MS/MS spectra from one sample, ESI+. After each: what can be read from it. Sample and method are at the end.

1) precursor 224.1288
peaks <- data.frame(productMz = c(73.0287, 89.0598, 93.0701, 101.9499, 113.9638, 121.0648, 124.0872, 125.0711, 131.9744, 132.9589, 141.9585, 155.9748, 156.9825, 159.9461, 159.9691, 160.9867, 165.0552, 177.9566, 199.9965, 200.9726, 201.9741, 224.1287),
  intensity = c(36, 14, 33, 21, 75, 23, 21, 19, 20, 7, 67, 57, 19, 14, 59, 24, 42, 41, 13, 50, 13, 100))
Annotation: Composition C12H18NO3+; not identified further. This scan alone may not settle the call. Much of the strong signal is not assigned to this ion. Observed at 2.7 min.

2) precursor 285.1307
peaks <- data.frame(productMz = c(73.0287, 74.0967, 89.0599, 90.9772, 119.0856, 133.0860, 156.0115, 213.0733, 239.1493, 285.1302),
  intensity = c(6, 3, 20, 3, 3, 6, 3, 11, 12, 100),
  ann = c("C3H5O2+", NA, "C4H9O2+", NA, "C9H11+", "C6H13O3+", NA, "C8H14NaO5+ (C4H8O lost)", NA, "C12H22NaO6+ precursor"))
Annotation: Ion C12H22NaO6+, likely [M+Na]+ of C12H22O6; structure open. This scan alone may not settle the call. Observed at 2.8 min.
Ranked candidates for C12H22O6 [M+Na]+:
Etoglucid, C(COCCOCC1CO1)OCCOCC1CO1: 15%
none of these: 85%

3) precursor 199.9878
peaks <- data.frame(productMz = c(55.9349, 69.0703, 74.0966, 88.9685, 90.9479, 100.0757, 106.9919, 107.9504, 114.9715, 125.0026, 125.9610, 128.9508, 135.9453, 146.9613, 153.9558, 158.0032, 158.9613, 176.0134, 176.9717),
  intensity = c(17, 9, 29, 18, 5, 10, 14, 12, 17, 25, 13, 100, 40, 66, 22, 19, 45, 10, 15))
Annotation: Reads as inorganic or metal-containing ion. Observed at 2.8 min.

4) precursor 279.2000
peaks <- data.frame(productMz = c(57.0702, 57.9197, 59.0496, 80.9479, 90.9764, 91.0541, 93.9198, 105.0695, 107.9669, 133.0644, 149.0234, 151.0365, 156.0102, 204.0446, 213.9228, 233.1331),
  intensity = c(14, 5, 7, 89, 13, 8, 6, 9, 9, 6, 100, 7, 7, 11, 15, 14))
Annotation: By mass alone: 59.0496 C3H7O+, 57.0702 C4H9+. No formula scored well. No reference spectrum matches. Observed at 2.8 min.

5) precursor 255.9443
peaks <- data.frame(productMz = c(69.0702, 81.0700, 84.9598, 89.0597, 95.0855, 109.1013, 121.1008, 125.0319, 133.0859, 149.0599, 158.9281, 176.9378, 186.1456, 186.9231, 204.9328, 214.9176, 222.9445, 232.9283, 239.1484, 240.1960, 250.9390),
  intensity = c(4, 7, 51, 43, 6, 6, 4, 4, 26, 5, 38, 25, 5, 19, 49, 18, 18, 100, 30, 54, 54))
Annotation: Reads as inorganic or metal-containing ion. Observed at 2.8 min.

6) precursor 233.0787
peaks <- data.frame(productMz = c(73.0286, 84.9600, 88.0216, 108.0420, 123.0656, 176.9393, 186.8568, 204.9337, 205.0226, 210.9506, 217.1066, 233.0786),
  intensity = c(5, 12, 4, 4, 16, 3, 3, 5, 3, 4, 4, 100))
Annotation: Reads as inorganic or metal-containing ion. This scan alone may not settle the call. Observed at 2.8 min.

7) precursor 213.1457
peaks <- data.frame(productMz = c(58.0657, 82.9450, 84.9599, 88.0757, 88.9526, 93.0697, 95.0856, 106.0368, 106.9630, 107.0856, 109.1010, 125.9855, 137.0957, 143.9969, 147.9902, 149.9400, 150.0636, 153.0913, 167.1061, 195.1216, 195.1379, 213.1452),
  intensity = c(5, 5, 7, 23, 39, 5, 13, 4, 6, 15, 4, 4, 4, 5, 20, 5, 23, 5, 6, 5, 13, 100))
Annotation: Best ion formula, uncertain: C10H22NaO3+. Another ion of the same compound would help confirm this. Observed at 2.8 min.

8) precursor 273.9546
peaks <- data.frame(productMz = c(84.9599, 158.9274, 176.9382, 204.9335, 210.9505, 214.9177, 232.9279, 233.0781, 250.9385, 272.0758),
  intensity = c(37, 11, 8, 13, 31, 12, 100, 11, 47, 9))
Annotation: Reads as inorganic or metal-containing ion. Observed at 2.8 min.

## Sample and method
Instrument: Q Exactive
Method: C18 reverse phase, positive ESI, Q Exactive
Run type: blank
Keywords: SEED, untargeted metabolomics, fecal
Accession: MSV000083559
